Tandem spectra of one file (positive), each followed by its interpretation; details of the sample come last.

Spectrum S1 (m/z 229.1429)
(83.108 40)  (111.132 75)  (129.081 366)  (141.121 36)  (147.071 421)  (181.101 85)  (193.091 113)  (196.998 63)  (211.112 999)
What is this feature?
Best ion formula, uncertain: C12H21O4+. This scan alone may not settle the call. Much of the strong signal is not assigned to this ion. Elutes at 9.6 min.

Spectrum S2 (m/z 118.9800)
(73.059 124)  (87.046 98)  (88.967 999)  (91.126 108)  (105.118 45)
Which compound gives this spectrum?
Likely inorganic or metal-containing ion. This scan alone may not settle the call. Confidence 0.78. Elutes at 9.7 min.

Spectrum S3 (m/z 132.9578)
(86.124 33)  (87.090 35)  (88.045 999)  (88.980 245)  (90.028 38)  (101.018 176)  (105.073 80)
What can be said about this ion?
Likely inorganic or metal-containing ion. This scan alone may not settle the call. Confidence 0.71. Elutes at 9.7 min.

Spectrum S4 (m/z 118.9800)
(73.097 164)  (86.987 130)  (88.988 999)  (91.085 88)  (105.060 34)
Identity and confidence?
Likely inorganic or metal-containing ion. This scan alone may not settle the call. Confidence 0.78. Elutes at 9.7 min.

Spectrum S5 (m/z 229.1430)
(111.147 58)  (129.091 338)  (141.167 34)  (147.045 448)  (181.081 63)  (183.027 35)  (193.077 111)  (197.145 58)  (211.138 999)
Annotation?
Best ion formula, uncertain: C12H21O4+. This scan alone may not settle the call. Much of the strong signal is not assigned to this ion. Elutes at 9.7 min.

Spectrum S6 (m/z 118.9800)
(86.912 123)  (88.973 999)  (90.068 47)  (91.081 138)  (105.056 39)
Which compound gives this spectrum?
Likely inorganic or metal-containing ion. This scan alone may not settle the call. Confidence 0.78. Elutes at 9.7 min.

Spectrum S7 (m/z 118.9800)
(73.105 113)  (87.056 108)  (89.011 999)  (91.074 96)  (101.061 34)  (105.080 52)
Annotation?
Likely inorganic or metal-containing ion. This scan alone may not settle the call. Confidence 0.78. Elutes at 9.6 min.

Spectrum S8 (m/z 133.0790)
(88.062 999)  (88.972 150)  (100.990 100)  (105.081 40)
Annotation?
Best ion formula, uncertain: C5H13N2S+. This scan alone may not settle the call. Much of the strong signal is not assigned to this ion. Elutes at 9.6 min.

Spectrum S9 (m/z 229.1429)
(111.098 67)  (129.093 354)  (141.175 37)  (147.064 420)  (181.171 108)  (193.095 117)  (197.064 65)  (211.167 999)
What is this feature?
Composition C12H21O4+; not identified further. This scan alone may not settle the call. Much of the strong signal is not assigned to this ion. Elutes at 9.6 min.

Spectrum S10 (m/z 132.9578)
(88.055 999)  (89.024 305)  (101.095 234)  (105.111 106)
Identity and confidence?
Likely inorganic or metal-containing ion. This scan alone may not settle the call. Confidence 0.74. Elutes at 9.8 min.

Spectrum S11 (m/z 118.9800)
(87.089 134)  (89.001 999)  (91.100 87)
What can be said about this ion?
Likely inorganic or metal-containing ion. This scan alone may not settle the call. Confidence 0.78. Elutes at 9.8 min.

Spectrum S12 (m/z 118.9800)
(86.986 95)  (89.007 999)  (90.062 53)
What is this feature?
Likely inorganic or metal-containing ion. This scan alone may not settle the call. Confidence 0.78. Elutes at 9.8 min.

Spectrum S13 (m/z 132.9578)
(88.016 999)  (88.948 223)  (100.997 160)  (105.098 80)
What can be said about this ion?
Likely inorganic or metal-containing ion. This scan alone may not settle the call. Confidence 0.68. Elutes at 9.7 min.

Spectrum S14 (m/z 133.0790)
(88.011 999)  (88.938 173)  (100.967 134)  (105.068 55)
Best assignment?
Best ion formula, uncertain: C5H13N2S+. This scan alone may not settle the call. Much of the strong signal is not assigned to this ion. Elutes at 9.7 min.

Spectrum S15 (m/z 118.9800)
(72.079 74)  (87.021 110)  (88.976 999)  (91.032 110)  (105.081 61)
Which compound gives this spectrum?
Likely inorganic or metal-containing ion. This scan alone may not settle the call. Confidence 0.78. Elutes at 9.6 min.

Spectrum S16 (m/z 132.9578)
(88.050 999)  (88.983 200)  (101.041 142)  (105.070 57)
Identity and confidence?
Likely inorganic or metal-containing ion. This scan alone may not settle the call. Confidence 0.67. Elutes at 9.7 min.

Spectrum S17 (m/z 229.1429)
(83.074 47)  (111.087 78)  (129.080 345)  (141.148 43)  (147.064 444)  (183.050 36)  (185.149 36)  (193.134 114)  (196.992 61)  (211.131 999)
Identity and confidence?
Ion C12H21O4+, likely [M+H]+ of C12H20O4; structure open. Confidence 0.71. Elutes at 9.7 min.
Peak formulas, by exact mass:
- 211.131 C12H19O3+ (loss of H2O)
- 147.064 C6H11O4+ (loss of C6H10)

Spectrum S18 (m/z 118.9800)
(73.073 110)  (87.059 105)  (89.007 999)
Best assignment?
Likely inorganic or metal-containing ion. This scan alone may not settle the call. Confidence 0.78. Elutes at 9.7 min.

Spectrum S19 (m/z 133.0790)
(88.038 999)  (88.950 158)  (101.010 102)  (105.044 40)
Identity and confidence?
Best ion formula, uncertain: C5H13N2S+. This scan alone may not settle the call. Much of the strong signal is not assigned to this ion. Elutes at 9.6 min.

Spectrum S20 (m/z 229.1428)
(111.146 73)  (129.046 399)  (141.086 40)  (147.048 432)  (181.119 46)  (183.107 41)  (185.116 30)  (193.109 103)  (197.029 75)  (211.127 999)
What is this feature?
Best ion formula, uncertain: C12H21O4+. This scan alone may not settle the call. Much of the strong signal is not assigned to this ion. Elutes at 9.7 min.

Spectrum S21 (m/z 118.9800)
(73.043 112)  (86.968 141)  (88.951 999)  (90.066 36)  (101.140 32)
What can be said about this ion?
Likely inorganic or metal-containing ion. This scan alone may not settle the call. Confidence 0.78. Elutes at 9.7 min.

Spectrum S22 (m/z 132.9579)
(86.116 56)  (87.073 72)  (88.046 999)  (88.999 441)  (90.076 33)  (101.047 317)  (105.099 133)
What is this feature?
Likely inorganic or metal-containing ion. This scan alone may not settle the call. Confidence 0.70. Elutes at 9.8 min.

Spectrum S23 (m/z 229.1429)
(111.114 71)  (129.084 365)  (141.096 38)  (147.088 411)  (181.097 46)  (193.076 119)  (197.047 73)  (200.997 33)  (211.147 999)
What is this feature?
Best ion formula, uncertain: C12H21O4+. This scan alone may not settle the call. Much of the strong signal is not assigned to this ion. Elutes at 9.7 min.

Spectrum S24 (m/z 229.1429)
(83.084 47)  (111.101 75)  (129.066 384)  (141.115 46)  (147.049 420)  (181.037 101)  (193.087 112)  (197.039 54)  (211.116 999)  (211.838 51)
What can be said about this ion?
Best ion formula, uncertain: C12H21O4+. This scan alone may not settle the call. Much of the strong signal is not assigned to this ion. Elutes at 9.6 min.

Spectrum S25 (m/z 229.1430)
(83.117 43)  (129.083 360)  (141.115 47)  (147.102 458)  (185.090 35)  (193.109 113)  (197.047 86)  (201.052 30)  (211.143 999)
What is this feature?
Best ion formula, uncertain: C12H21O4+. This scan alone may not settle the call. Much of the strong signal is not assigned to this ion. Elutes at 9.8 min.

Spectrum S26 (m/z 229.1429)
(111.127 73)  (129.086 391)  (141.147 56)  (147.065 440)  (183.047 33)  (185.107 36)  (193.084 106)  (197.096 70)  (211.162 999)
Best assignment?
Best ion formula, uncertain: C12H21O4+. This scan alone may not settle the call. Much of the strong signal is not assigned to this ion. Elutes at 9.8 min.

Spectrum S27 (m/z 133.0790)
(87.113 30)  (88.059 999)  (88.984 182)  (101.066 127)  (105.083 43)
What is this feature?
Best ion formula, uncertain: C5H13N2S+. This scan alone may not settle the call. Much of the strong signal is not assigned to this ion. Elutes at 9.6 min.

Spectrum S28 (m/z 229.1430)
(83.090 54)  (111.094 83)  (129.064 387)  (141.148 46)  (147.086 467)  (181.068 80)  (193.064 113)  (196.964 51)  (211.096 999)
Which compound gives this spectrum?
Best ion formula, uncertain: C12H21O4+. This scan alone may not settle the call. Much of the strong signal is not assigned to this ion. Elutes at 9.6 min.

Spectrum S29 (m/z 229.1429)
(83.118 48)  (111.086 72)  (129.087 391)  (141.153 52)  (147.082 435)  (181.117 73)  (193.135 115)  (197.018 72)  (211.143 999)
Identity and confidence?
Ion C12H21O4+, likely [M+H]+ of C12H20O4; structure open. Much of the strong signal is not assigned to this ion. Elutes at 9.7 min.

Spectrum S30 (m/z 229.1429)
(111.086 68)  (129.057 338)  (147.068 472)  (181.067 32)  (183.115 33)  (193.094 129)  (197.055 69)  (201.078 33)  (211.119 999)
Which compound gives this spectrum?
Composition C12H21O4+; not identified further. This scan alone may not settle the call. Much of the strong signal is not assigned to this ion. Elutes at 9.8 min.

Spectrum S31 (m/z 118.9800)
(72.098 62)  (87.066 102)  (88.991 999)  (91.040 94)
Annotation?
Likely inorganic or metal-containing ion. This scan alone may not settle the call. Confidence 0.78. Elutes at 9.6 min.

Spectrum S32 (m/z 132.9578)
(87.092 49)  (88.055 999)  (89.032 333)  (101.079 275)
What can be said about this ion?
Likely inorganic or metal-containing ion. This scan alone may not settle the call. Confidence 0.72. Elutes at 9.8 min.

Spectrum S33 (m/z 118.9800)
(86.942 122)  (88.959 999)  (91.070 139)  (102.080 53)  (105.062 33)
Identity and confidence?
Likely inorganic or metal-containing ion. Confidence 0.80. Elutes at 9.6 min.

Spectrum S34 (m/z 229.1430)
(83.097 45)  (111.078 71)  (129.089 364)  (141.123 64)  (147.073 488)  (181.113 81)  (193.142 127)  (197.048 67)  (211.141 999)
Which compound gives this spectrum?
Best ion formula, uncertain: C12H21O4+. This scan alone may not settle the call. Much of the strong signal is not assigned to this ion. Elutes at 9.6 min.

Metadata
Source: Homo sapiens
Mass spectrometer: LTQ Orbitrap Velos (Thermo Scientific)
Sample metadata: material: maternal plasma
Title: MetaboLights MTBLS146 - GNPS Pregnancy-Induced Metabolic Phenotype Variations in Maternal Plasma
Keywords: Homo sapiens
